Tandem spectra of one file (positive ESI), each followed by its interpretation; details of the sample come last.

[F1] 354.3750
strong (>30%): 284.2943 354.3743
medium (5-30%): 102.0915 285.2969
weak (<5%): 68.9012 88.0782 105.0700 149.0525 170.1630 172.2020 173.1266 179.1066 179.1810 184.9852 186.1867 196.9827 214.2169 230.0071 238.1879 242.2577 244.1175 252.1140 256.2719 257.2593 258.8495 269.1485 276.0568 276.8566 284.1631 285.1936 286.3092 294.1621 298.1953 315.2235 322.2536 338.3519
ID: Tentative composition C23H48NO+. Estimated probability 0.66. tR 13.8 min.
Peaks:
- 102.0915 C5H12NO+
- 214.2169 C13H28NO+
- 284.2943 C18H38NO+
- 286.3092 C18H40NO+
- 354.3743 C23H48NO+ (precursor)

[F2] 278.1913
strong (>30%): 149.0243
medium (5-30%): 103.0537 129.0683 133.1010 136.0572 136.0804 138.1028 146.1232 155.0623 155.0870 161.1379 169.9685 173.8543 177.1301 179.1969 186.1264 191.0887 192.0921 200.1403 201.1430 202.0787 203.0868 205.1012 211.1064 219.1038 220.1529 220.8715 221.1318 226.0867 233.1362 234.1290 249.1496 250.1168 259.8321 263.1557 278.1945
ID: Tentative composition C20H24N+. This scan alone may not settle the call. Some main peaks are unassigned, so the spectrum may be mixed. tR 13.7 min.

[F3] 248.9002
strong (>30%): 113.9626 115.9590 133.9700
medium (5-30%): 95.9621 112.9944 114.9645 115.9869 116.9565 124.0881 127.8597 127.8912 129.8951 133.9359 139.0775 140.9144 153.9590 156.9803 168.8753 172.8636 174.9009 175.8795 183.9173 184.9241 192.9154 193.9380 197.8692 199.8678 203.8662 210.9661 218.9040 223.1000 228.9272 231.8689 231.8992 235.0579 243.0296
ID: Likely inorganic or metal-containing ion. This scan alone may not settle the call. Estimated probability 0.78. tR 16.6 min.

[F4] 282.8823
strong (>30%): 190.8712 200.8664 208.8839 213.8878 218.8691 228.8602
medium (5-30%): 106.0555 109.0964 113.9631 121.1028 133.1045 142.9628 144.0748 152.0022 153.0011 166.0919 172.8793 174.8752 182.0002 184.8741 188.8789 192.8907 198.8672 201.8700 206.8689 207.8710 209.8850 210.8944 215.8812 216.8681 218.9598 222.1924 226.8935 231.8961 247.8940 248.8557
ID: Likely inorganic or metal-containing ion. This scan alone may not settle the call. Estimated probability 0.78. tR 16.5 min.

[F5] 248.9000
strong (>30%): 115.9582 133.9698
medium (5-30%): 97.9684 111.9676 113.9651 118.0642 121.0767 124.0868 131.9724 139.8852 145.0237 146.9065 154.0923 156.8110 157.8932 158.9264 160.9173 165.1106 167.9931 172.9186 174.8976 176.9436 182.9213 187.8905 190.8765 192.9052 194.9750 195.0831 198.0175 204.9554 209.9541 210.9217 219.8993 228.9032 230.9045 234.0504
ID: Likely inorganic or metal-containing ion. This scan alone may not settle the call. Estimated probability 0.78. tR 16.6 min.

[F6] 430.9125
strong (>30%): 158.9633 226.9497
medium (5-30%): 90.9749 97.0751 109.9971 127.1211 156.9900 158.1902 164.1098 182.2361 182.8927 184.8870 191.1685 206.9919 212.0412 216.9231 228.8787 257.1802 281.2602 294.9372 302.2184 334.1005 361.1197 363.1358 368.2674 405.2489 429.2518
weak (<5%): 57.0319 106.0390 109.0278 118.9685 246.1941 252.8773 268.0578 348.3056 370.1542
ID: Likely inorganic or metal-containing ion. This scan alone may not settle the call. Estimated probability 0.77. tR 16.2 min.

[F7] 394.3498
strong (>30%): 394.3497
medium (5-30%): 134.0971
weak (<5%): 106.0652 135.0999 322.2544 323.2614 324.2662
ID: Tentative formulas, best first: C25H48NS+ 0.17; C28H44N+ 0.14. tR 14.1 min.

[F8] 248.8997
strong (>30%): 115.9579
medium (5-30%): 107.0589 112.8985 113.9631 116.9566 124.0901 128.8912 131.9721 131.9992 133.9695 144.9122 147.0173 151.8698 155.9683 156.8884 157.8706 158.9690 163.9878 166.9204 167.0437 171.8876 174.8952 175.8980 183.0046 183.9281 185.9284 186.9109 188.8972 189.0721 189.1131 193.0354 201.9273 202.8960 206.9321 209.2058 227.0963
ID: Likely inorganic or metal-containing ion. This scan alone may not settle the call. Estimated probability 0.78. tR 16.7 min.

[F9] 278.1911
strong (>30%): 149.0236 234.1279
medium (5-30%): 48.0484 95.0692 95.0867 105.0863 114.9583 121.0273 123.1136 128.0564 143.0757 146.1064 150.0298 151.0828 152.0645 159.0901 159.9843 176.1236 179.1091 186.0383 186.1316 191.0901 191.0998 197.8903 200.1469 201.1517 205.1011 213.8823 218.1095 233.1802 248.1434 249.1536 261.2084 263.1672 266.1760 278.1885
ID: Tentative composition C20H24N+. This scan alone may not settle the call. Some main peaks are unassigned, so the spectrum may be mixed. tR 13.7 min.

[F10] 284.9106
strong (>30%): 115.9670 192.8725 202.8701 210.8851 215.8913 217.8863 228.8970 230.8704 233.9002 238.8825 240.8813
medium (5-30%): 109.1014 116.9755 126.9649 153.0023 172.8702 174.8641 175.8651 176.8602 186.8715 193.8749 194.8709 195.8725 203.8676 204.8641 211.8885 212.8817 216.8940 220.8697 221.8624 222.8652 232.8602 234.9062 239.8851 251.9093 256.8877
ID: Likely inorganic or metal-containing ion. Estimated probability 0.80. tR 15.0 min.

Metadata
Listed for the study as a whole: Homo sapiens, Rattus norvegicus
Instrument: maXis
Preparation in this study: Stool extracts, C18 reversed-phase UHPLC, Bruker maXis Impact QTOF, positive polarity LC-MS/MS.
Material: stool
Method: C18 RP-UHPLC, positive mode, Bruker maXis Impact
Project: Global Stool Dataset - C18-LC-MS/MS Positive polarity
